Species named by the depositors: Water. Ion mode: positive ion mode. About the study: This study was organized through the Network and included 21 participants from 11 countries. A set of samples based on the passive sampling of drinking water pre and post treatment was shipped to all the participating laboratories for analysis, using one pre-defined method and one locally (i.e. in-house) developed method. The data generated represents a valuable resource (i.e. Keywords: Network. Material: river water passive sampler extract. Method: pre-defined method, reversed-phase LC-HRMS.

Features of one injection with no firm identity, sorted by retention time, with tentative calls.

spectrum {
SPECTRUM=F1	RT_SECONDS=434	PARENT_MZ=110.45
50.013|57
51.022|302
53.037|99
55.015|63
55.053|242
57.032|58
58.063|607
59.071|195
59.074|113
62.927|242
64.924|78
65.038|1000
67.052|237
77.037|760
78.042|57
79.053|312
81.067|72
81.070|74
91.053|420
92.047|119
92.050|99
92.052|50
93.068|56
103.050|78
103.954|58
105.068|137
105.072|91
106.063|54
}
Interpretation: Not annotated.

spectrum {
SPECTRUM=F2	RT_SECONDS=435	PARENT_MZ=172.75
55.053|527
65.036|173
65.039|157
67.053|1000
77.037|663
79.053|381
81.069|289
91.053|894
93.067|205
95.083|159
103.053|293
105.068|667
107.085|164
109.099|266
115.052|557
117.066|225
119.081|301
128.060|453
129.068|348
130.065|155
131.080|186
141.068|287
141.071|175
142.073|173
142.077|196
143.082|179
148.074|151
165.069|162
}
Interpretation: Unassigned.

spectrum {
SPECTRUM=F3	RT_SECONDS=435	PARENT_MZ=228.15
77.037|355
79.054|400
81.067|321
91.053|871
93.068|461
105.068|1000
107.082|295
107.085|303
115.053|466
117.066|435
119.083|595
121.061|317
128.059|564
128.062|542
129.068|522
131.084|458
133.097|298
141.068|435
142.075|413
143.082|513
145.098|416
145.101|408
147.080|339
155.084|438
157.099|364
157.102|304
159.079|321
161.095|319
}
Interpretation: Fragments with one fitting formula: 145.101 C11H13+, 107.082 C3H11N2O2+, 79.054 C6H7+.

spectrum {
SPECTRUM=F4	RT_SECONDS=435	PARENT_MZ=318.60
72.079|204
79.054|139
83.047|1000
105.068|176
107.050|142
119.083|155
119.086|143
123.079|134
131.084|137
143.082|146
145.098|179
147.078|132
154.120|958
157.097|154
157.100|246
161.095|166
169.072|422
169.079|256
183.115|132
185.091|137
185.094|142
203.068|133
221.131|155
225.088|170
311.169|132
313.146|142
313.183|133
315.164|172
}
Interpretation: Fragments with one fitting formula: 107.050 C7H7O+, 79.054 C6H7+.

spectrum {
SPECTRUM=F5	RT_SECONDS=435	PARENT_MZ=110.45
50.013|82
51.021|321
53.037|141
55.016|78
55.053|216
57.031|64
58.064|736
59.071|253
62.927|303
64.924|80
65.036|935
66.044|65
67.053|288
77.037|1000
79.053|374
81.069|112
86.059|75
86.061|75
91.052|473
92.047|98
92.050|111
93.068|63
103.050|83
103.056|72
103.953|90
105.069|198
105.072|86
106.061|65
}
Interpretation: Not annotated.

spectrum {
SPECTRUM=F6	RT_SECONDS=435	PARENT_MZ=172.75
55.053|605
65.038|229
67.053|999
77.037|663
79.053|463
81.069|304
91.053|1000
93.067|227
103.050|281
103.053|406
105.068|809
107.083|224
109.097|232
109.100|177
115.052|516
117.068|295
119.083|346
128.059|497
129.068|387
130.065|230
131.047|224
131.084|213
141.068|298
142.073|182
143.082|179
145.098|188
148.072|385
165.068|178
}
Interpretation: No annotation.

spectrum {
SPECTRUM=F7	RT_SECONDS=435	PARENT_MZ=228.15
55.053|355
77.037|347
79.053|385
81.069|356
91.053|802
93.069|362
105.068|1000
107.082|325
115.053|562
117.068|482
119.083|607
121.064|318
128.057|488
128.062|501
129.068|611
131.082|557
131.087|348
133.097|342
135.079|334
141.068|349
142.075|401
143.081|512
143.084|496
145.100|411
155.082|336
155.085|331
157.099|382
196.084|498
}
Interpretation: Fragments with one fitting formula: 155.085 C12H11+, 107.082 C3H11N2O2+.

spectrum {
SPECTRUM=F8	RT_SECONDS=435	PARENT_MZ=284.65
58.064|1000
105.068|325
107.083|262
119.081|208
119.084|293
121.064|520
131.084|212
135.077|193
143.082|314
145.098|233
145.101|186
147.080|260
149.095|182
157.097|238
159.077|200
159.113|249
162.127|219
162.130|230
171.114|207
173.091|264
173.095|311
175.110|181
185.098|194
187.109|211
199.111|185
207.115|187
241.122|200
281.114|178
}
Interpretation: No confident match or formula.

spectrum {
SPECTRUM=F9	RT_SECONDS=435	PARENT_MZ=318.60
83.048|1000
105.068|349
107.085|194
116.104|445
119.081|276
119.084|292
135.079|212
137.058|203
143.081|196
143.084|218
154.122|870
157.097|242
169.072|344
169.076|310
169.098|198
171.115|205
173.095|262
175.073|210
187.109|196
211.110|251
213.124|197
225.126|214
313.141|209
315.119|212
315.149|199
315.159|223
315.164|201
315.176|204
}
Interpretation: Not annotated.

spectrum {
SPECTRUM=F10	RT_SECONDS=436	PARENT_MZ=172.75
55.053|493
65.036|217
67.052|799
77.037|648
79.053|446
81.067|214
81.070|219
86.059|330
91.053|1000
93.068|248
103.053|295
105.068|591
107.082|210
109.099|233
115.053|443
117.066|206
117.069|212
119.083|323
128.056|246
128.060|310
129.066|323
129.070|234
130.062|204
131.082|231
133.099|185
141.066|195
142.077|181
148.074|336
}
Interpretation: No confident match or formula.

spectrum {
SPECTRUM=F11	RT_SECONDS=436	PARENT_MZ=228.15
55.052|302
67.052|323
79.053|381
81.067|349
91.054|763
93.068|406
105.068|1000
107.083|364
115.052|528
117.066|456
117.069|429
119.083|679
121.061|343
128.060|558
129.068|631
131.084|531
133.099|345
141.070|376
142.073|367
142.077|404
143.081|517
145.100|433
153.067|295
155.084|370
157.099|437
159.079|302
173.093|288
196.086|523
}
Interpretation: Fragments with one fitting formula: 141.070 C11H9+, 91.054 C7H7+. Possible markers: 91.054 (benzyl or tropylium).

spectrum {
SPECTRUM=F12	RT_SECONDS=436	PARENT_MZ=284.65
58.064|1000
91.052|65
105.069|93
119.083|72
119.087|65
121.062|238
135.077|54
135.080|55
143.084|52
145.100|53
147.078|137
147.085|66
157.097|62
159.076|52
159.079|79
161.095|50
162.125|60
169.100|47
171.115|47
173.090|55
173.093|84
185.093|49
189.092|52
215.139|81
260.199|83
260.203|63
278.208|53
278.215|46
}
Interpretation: Not annotated.

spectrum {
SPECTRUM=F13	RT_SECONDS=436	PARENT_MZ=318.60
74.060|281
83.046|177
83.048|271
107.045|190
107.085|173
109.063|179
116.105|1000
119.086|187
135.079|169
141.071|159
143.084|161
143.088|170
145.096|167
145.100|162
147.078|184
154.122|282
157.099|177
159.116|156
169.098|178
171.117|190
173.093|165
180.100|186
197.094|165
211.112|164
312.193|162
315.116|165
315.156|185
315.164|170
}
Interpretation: Fragments with one fitting formula: 74.060 C3H8NO+.

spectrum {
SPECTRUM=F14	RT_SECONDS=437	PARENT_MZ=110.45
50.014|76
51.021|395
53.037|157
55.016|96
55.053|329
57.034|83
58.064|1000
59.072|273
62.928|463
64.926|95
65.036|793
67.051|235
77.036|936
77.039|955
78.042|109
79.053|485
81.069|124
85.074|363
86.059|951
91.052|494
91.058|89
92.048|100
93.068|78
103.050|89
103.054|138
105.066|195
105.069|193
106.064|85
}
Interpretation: Unassigned.

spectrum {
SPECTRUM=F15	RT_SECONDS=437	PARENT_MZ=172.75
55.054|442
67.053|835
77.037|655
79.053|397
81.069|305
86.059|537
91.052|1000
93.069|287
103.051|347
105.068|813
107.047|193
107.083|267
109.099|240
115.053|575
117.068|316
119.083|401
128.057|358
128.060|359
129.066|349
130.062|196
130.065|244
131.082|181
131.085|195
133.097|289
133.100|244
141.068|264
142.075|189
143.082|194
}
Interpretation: Unknown.

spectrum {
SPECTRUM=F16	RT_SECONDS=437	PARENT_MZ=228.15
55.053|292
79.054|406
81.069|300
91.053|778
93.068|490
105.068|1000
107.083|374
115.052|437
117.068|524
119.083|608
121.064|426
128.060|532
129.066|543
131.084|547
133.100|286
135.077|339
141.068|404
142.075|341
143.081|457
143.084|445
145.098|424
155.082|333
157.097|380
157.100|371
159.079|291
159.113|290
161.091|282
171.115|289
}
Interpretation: Fragments with one fitting formula: 79.054 C6H7+.

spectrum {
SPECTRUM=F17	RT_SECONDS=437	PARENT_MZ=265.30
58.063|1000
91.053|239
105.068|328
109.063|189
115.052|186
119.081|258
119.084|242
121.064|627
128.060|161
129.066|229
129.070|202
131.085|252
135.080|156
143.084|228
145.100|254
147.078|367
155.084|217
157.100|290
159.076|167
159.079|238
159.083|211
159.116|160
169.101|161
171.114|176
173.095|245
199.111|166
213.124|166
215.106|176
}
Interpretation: Not annotated.

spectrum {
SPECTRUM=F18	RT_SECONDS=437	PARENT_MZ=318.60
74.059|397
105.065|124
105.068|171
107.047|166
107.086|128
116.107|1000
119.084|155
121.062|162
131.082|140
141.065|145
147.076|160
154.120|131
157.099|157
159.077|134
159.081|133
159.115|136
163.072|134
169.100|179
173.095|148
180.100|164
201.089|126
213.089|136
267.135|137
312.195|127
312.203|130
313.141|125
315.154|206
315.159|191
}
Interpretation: Fragments with one fitting formula: 116.107 C6H14NO+, 107.086 C8H11+.

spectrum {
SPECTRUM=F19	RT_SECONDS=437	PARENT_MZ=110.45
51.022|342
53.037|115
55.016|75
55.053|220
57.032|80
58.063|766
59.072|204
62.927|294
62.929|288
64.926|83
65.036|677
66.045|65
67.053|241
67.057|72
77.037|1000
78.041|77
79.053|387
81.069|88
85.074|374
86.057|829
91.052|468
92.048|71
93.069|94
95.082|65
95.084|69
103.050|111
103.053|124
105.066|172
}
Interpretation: Unassigned.
